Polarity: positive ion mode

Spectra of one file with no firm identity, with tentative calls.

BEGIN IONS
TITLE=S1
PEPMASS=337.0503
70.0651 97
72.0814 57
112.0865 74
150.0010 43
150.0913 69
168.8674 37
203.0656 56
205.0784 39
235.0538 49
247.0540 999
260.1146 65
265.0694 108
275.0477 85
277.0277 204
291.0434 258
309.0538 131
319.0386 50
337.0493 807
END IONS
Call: Neutral losses: CO to 309.0538, CH2O2 to 291.0434, C2H4O2 to 277.0277. Small ions: 112.0865 C5H10N3+, 72.0814 C4H10N+, 70.0651 C4H8N+. Ranked ion formulas (unconfirmed): C14H13N2O6S+, score 0.33. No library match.

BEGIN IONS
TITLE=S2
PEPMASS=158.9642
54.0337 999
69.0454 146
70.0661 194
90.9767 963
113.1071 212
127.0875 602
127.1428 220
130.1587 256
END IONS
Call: No formula scored well. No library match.

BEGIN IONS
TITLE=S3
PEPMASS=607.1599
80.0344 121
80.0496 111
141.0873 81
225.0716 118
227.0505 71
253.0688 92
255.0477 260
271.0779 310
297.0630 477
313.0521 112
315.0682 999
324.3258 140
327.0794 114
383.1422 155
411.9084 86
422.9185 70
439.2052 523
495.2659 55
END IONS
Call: Small ions: 80.0496 C5H6N+. Ranked ion formulas (unconfirmed): C27H31N2O12S+, score 0.31. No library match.

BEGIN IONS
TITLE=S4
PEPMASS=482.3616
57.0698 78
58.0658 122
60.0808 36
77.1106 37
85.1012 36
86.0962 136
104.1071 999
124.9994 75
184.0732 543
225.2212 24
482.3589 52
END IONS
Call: Likely the lipid LPC O-16:0 (C24H52NO6P, [M+H]+). Confidence 0.88.
Peaks: m/z 482.3589 C24H53NO6P+ precursor; m/z 184.0732 C5H15NO4P+; m/z 124.9994 C2H6O4P+; m/z 104.1071 C5H14NO+; m/z 86.0962 C5H12N+; m/z 58.0658 C3H8N+; m/z 57.0698 C4H9+

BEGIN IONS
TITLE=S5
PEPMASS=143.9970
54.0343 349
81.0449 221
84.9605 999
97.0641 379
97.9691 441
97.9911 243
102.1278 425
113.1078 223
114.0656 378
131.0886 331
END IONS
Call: Neutral losses: CH2O2 to 97.9911. No formula scored well. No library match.

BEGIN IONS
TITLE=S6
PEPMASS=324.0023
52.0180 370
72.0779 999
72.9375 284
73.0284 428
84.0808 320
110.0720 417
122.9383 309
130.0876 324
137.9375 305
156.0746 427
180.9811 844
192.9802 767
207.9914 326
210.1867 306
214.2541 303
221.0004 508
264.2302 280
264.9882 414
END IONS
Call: Small ions: 84.0808 C5H10N+, 73.0284 C3H5O2+, 52.0180 C3H2N+. Commonly read as 84.0808 (lysine or pipecolate immonium), though other structures fit. No formula scored well. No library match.

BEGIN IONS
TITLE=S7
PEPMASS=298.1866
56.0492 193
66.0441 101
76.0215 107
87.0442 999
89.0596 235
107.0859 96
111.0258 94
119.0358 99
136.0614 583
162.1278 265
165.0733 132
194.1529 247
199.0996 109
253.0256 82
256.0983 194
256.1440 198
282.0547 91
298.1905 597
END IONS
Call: Small ions: 89.0596 C4H9O2+, 87.0442 C4H7O2+, 56.0492 C3H6N+. Commonly read as 89.0596 (polyethylene glycol unit), though other structures fit. No formula scored well. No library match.

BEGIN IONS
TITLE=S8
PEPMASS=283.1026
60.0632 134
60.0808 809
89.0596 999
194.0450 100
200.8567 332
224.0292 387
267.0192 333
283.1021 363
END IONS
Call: Neutral losses: C3H9N to 224.0292. Small ions: 89.0596 C4H9O2+, 60.0808 C3H10N+. Commonly read as 89.0596 (polyethylene glycol unit), though other structures fit. No formula scored well. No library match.
